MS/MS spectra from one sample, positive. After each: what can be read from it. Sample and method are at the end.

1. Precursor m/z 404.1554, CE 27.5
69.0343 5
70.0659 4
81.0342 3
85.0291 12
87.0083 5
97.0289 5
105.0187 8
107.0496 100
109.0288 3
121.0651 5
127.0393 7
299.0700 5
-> C17H26NO10+; most likely C17H22O10 as [M+NH4]+. No structure assigned.
Peak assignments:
- 127.0393 = C6H7O3+
- 121.0651 = C8H9O+
- 107.0496 = C7H7O+
- 105.0187 = C3H5O4+
- 97.0289 = C5H5O2+
- 87.0083 = C3H3O3+
- 85.0291 = C4H5O2+
- 69.0343 = C4H5O+

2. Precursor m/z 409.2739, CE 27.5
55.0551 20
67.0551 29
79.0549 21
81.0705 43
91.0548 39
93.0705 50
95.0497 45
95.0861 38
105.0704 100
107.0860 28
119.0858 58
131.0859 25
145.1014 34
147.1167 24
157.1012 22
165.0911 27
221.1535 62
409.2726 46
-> C27H37O3+; most likely C27H36O3 as [M+H]+. No structure assigned.
Peak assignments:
- 409.2726 = precursor
- 221.1535 = C14H21O2+ loss of C13H16O
- 165.0911 = C10H13O2+
- 157.1012 = C12H13+
- 147.1167 = C11H15+
- 145.1014 = C11H13+
- 131.0859 = C10H11+
- 119.0858 = C9H11+
- 107.0860 = C8H11+
- 105.0704 = C8H9+
- 95.0861 = C7H11+
- 95.0497 = C6H7O+
- 93.0705 = C7H9+
- 91.0548 = C7H7+
- 81.0705 = C6H9+
- 79.0549 = C6H7+
- 67.0551 = C5H7+
- 55.0551 = C4H7+
Chance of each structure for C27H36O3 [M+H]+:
- Apo-10'-violaxanthal, CC(C=CC=O)=CC=CC=C(C)C=CC=C(C)C=CC12OC1(C)CC(O)CC2(C)C (0.23)
- CC(C=CC=O)=CC=CC=C(C)C=CC=C(C)C1C=C2C(C)(C)CC(O)CC2(C)O1 (in silico) (0.05)
- CC(=O)CCCC(C)(C)C(=O)C=CC(C)=CC=CC(C)=CC=CC=C(C)C=CC=O (0.03)
- other (0.69)

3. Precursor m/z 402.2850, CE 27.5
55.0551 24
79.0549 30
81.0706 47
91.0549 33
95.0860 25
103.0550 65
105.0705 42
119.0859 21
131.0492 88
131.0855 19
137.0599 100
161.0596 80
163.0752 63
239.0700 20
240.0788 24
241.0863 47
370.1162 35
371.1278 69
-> Best ion formula, uncertain: C21H40NO6+.
Peak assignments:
- 163.0752 = C10H11O2+
- 161.0596 = C10H9O2+
- 137.0599 = C8H9O2+
- 131.0855 = C10H11+
- 131.0492 = C9H7O+
- 119.0859 = C9H11+
- 105.0705 = C8H9+
- 103.0550 = C8H7+
- 95.0860 = C7H11+
- 91.0549 = C7H7+
- 81.0706 = C6H9+
- 79.0549 = C6H7+
- 55.0551 = C4H7+

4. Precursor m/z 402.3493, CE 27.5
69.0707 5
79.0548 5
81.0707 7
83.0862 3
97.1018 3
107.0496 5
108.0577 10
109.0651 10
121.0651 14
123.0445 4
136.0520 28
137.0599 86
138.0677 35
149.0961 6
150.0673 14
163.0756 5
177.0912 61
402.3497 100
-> Small ions: 149.0961 C10H13O+, 121.0651 C8H9O+, 109.0651 C7H9O+, 107.0496 C7H7O+, 79.0548 C6H7+. Formula: undetermined. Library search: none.

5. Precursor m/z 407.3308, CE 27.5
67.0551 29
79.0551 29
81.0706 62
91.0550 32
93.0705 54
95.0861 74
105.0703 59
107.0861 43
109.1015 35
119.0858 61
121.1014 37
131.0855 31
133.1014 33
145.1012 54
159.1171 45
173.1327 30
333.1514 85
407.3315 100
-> Ion formula C29H43O+; adduct and structure open.
Peak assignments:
- 407.3315 = precursor
- 173.1327 = C13H17+
- 159.1171 = C12H15+
- 145.1012 = C11H13+
- 133.1014 = C10H13+
- 131.0855 = C10H11+
- 121.1014 = C9H13+
- 119.0858 = C9H11+
- 109.1015 = C8H13+
- 107.0861 = C8H11+
- 105.0703 = C8H9+
- 95.0861 = C7H11+
- 93.0705 = C7H9+
- 91.0550 = C7H7+
- 81.0706 = C6H9+
- 79.0551 = C6H7+
- 67.0551 = C5H7+

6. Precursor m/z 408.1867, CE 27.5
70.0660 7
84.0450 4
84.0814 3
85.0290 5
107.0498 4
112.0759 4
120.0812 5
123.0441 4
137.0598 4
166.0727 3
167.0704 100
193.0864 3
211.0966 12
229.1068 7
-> C17H30NO10+; most likely C17H26O10 as [M+NH4]+. No structure assigned.
Peak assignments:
- 211.0966 = C11H15O4+ loss of C6H15NO6
- 167.0704 = C9H11O3+
- 137.0598 = C8H9O2+
- 85.0290 = C4H5O2+
Chance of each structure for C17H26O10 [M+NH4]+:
- COc1cc(CC(O)CO)cc(OC)c1OC1OC(CO)C(O)C(O)C1O (0.18)
- Todatriol glucoside, COc1cc(CC(O)COC2OC(CO)C(O)C(O)C2O)cc(O)c1OC (0.07)
- COc1cc(CC(O)COC2OC(CO)C(O)C(O)C2O)cc(OC)c1O (0.04)
- COc1cc(CC(CO)OC2OC(CO)C(O)C(O)C2O)cc(OC)c1O (in silico) (0.03)
- other (0.68)

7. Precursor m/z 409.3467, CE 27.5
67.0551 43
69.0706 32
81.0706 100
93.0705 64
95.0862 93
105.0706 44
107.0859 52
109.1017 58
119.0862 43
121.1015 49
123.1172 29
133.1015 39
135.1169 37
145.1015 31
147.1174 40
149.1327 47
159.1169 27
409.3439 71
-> Ranked ion formulas (unconfirmed): C29H45O+ (87% of fragment height). Assuming C29H45O+: peaks explained: 159.1169 C12H15+, 149.1327 C11H17+, 147.1174 C11H15+, 145.1015 C11H13+, 135.1169 C10H15+, 133.1015 C10H13+, 123.1172 C9H15+, 121.1015 C9H13+, 119.0862 C9H11+, 109.1017 C8H13+, 107.0859 C8H11+, 105.0706 C8H9+, 95.0862 C7H11+, 93.0705 C7H9+, 81.0706 C6H9+, 69.0706 C5H9+, 67.0551 C5H7+. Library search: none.

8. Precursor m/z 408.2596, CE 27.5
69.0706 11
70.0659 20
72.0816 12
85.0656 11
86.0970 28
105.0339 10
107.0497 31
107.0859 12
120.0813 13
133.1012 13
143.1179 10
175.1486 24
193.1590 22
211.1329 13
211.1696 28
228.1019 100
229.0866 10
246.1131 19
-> Small ions: 143.1179 C7H15N2O+, 133.1012 C10H13+, 120.0813 C8H10N+, 107.0859 C8H11+, 107.0497 C7H7O+, 86.0970 C5H12N+, 85.0656 C5H9O+, 69.0706 C5H9+. Formula: undetermined. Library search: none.

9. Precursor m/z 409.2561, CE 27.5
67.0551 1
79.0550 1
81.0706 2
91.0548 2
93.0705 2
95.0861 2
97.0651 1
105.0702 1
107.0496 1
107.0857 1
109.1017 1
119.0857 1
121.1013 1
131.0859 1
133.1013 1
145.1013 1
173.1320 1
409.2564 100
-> C21H38NaO6+; most likely C21H38O6 as [M+Na]+. No structure assigned.
Peak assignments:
- 409.2564 = precursor
- 145.1013 = C11H13+
- 133.1013 = C10H13+
- 131.0859 = C10H11+
- 121.1013 = C9H13+
- 119.0857 = C9H11+
- 109.1017 = C8H13+
- 107.0857 = C8H11+
- 107.0496 = C7H7O+
- 105.0702 = C8H9+
- 97.0651 = C6H9O+
- 95.0861 = C7H11+
- 93.0705 = C7H9+
- 91.0548 = C7H7+
- 81.0706 = C6H9+
- 79.0550 = C6H7+
- 67.0551 = C5H7+

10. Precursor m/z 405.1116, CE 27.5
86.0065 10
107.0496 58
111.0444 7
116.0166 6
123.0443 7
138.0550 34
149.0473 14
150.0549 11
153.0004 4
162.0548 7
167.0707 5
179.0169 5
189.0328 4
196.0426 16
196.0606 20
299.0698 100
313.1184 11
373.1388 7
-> Small ions: 150.0549 C8H8NO2+, 138.0550 C7H8NO2+, 123.0443 C7H7O2+, 111.0444 C6H7O2+, 107.0496 C7H7O+. Formula: undetermined. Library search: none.

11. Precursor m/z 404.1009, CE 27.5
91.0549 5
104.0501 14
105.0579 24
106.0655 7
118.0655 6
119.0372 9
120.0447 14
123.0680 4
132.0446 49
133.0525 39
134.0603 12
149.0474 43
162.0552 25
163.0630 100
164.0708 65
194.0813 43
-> Best ion formula, uncertain: C19H19ClN3O5+. Class: Benzene and substituted derivatives.
Peak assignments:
- 194.0813 = C10H12NO3+
- 164.0708 = C9H10NO2+
- 163.0630 = C6H12ClN2O+
- 162.0552 = C9H8NO2+
- 149.0474 = C5H10ClN2O+
- 134.0603 = C8H8NO+
- 133.0525 = C5H10ClN2+
- 132.0446 = C8H6NO+
- 120.0447 = C7H6NO+
- 119.0372 = C4H8ClN2+
- 118.0655 = C8H8N+
- 106.0655 = C7H8N+
- 105.0579 = C7H7N+•
- 104.0501 = C7H6N+
- 91.0549 = C7H7+

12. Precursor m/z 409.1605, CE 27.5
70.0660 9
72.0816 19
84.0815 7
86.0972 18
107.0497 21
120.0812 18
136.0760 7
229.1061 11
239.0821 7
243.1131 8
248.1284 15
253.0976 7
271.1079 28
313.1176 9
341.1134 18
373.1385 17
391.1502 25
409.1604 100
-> Best ion formula, uncertain: C19H25N2O8+.
Peak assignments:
- 409.1604 = precursor
- 391.1502 = C19H23N2O7+ loss of H2O
- 341.1134 = C18H17N2O5+ loss of CH8O3
- 313.1176 = C14H19NO7+•
- 271.1079 = C15H15N2O3+ loss of C4H10O5
- 248.1284 = C14H18NO3+ loss of C5H7NO5
- 243.1131 = C14H15N2O2+ loss of C5H10O6
- 136.0760 = C8H10NO+
- 120.0812 = C8H10N+
- 107.0497 = C7H7O+
- 86.0972 = C5H12N+
- 84.0815 = C5H10N+
- 72.0816 = C4H10N+
- 70.0660 = C4H8N+

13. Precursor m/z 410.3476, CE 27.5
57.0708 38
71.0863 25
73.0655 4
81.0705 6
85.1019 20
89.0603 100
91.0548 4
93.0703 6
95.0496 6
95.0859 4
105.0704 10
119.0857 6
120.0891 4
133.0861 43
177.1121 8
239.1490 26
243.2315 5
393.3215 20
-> [M+NH4]+ of C21H44O6; a weak lead is 2-[2-[2-[2-(2-undecoxyethoxy)ethoxy]ethoxy]ethoxy]ethanol, CCCCCCCCCCCOCCOCCOCCOCCOCCO or something close to it. Class: Organooxygen compounds.
Peak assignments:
- 393.3215 = C21H45O6+ loss of NH3
- 239.1490 = C10H23O6+ loss of C11H25N
- 119.0857 = C9H11+
- 105.0704 = C8H9+
- 95.0859 = C7H11+
- 95.0496 = C6H7O+
- 93.0703 = C7H9+
- 91.0548 = C7H7+
- 85.1019 = C6H13+
- 81.0705 = C6H9+
- 73.0655 = C4H9O+
- 71.0863 = C5H11+
- 57.0708 = C4H9+
Chance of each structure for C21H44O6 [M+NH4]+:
- 2-[2-[2-[2-(2-undecoxyethoxy)ethoxy]ethoxy]ethoxy]ethanol, CCCCCCCCCCCOCCOCCOCCOCCOCCO (0.55)
- CC(C)CCCCCCCCOCCOCCOCCOCCOCCO (0.06)
- CCCCCCCC(C)CCOCCOCCOCCOCCOCCO (0.05)
- CCC(C)CCCCCCCOCCOCCOCCOCCOCCO (0.05)
- other (0.29)

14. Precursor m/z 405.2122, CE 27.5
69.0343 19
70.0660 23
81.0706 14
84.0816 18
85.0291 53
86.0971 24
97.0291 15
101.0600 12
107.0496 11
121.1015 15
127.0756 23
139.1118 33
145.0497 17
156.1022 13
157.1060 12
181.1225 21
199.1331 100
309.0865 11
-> Small ions: 156.1022 C8H14NO2+, 139.1118 C9H15O+, 127.0756 C7H11O2+, 121.1015 C9H13+, 107.0496 C7H7O+, 101.0600 C5H9O2+, 97.0291 C5H5O2+, 86.0971 C5H12N+, 85.0291 C4H5O2+, 84.0816 C5H10N+, 81.0706 C6H9+. Formula: undetermined. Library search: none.

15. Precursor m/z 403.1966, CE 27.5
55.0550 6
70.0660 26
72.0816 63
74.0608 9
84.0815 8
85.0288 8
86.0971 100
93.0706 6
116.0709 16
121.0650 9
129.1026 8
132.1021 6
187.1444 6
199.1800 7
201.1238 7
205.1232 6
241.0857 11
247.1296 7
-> Small ions: 132.1021 C6H14NO2+, 129.1026 C6H13N2O+, 121.0650 C8H9O+, 116.0709 C5H10NO2+, 93.0706 C7H9+, 86.0971 C5H12N+, 85.0288 C4H5O2+, 84.0815 C5H10N+, 74.0608 C3H8NO+. Formula: undetermined. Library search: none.

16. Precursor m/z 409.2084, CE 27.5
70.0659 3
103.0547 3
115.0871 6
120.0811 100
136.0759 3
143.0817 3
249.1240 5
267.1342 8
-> C19H29N4O6+; most likely C19H28N4O6 as [M+H]+. No structure assigned.
Peak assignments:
- 267.1342 = C13H19N2O4+ loss of C6H10N2O2
- 249.1240 = C13H17N2O3+ loss of C6H12N2O3
- 120.0811 = C8H10N+
- 115.0871 = C5H11N2O+

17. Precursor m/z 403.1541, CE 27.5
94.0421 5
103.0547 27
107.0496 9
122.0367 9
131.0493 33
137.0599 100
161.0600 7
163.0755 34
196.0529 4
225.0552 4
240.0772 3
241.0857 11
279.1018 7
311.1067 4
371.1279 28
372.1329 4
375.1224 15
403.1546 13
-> Best ion formula, uncertain: C25H23O5+.
Peak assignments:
- 403.1546 = precursor
- 371.1279 = C24H19O4+ loss of CH4O
- 311.1067 = C22H15O2+ loss of C3H8O3
- 279.1018 = C18H15O3+ loss of C7H8O2
- 241.0857 = C15H13O3+ loss of C10H10O2
- 163.0755 = C10H11O2+
- 161.0600 = C10H9O2+
- 137.0599 = C8H9O2+
- 131.0493 = C9H7O+
- 107.0496 = C7H7O+
- 103.0547 = C8H7+

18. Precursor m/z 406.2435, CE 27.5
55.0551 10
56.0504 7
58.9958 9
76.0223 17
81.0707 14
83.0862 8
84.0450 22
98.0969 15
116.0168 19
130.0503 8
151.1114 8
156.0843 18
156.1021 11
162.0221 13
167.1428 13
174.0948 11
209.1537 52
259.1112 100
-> Ion formula C19H36NO8+; adduct and structure open. Some main peaks are unassigned, so the spectrum may be mixed.

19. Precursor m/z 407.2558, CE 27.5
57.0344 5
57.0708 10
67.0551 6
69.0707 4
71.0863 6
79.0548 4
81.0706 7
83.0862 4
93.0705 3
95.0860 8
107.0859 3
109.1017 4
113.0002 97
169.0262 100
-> C20H40O6P+; most likely C20H39O6P as [M+H]+. No structure assigned.
Peak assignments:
- 169.0262 = C4H10O5P+
- 113.0002 = CH6O4P+
- 109.1017 = C8H13+
- 95.0860 = C7H11+
- 81.0706 = C6H9+
- 71.0863 = C5H11+
- 69.0707 = C5H9+
- 67.0551 = C5H7+
- 57.0708 = C4H9+
- 57.0344 = C3H5O+
Chance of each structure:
- CCCCCCCCCCCCCCCC(=O)OCC1COP(=O)(OC)O1 as [M+H]+ (in silico) (0.16)
- CCCCCCCCCCCCCCCC(=O)OCC(O)COP(=O)(O)OC as [M+H-H2O]+ (0.09)
- other (0.75)

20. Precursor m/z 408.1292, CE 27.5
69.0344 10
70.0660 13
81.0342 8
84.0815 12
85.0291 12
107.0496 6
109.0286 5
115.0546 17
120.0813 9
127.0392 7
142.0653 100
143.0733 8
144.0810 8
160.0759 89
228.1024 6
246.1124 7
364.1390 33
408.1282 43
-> C19H22NO9+; most likely C19H21NO9 as [M+H]+. No structure assigned.
Peak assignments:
- 408.1282 = precursor
- 246.1124 = C14H16NO3+ loss of C5H6O6
- 228.1024 = C14H14NO2+ loss of C5H8O7
- 160.0759 = C10H10NO+
- 144.0810 = C10H10N+
- 142.0653 = C10H8N+
- 127.0392 = C6H7O3+
- 120.0813 = C8H10N+
- 115.0546 = C9H7+
- 109.0286 = C6H5O2+
- 107.0496 = C7H7O+
- 85.0291 = C4H5O2+
- 84.0815 = C5H10N+
- 81.0342 = C5H5O+
- 70.0660 = C4H8N+
- 69.0344 = C4H5O+
Chance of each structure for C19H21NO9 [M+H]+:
- O=C(O)CC(=O)OCC1OC(OCc2cnc3ccccc3c2)C(O)C(O)C1O (in silico) (0.06)
- O=C(O)CC(=O)OCC1OC(OCc2ccc3cccnc3c2)C(O)C(O)C1O (in silico) (0.04)
- other (0.90)

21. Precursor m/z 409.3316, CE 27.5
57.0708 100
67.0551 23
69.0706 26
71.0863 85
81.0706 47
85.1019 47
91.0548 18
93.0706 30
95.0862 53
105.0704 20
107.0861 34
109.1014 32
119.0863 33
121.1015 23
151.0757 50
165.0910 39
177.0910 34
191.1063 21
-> Small ions: 121.1015 C9H13+, 119.0863 C9H11+, 109.1014 C8H13+, 107.0861 C8H11+, 105.0704 C8H9+, 95.0862 C7H11+, 93.0706 C7H9+, 91.0548 C7H7+, 85.1019 C6H13+, 81.0706 C6H9+. Formula: undetermined. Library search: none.

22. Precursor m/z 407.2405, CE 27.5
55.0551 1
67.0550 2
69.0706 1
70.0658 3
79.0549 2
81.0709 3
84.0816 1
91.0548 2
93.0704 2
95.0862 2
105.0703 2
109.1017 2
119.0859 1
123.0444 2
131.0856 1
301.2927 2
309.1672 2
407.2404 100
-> Small ions: 131.0856 C10H11+, 123.0444 C7H7O2+, 119.0859 C9H11+, 109.1017 C8H13+, 105.0703 C8H9+, 95.0862 C7H11+, 93.0704 C7H9+, 91.0548 C7H7+, 84.0816 C5H10N+, 79.0549 C6H7+, 70.0658 C4H8N+, 69.0706 C5H9+, 67.0550 C5H7+. Formula: undetermined. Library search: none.

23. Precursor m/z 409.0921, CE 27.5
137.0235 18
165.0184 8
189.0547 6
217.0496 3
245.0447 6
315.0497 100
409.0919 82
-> Ion formula C22H17O8+; adduct and structure open.

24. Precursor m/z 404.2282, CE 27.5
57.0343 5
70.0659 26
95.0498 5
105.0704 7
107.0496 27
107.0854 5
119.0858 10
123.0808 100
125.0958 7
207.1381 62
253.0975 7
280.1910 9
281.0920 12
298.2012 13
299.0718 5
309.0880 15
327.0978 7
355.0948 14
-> Best ion formula, uncertain: C19H34NO8+.
Peak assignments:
- 280.1910 = C16H26NO3+ loss of C3H8O5
- 207.1381 = C13H19O2+ loss of C6H15NO6
- 125.0958 = C8H13O+
- 123.0808 = C8H11O+
- 119.0858 = C9H11+
- 107.0854 = C8H11+
- 107.0496 = C7H7O+
- 105.0704 = C8H9+
- 95.0498 = C6H7O+
- 57.0343 = C3H5O+

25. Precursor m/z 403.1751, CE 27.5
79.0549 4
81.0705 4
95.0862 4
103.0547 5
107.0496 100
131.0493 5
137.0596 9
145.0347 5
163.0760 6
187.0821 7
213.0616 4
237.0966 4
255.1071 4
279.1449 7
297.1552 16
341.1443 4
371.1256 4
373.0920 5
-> C22H27O7+; most likely C22H26O7 as [M+H]+. No structure assigned.
Peak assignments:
- 163.0760 = C10H11O2+
- 137.0596 = C8H9O2+
- 131.0493 = C9H7O+
- 107.0496 = C7H7O+
- 103.0547 = C8H7+
- 81.0705 = C6H9+
- 79.0549 = C6H7+

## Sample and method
Source given for the study: Bletilla striata
MS platform: Q Exactive
Title: Reference metabolome of Bletilla striata, several tissues, redundant spectra removed
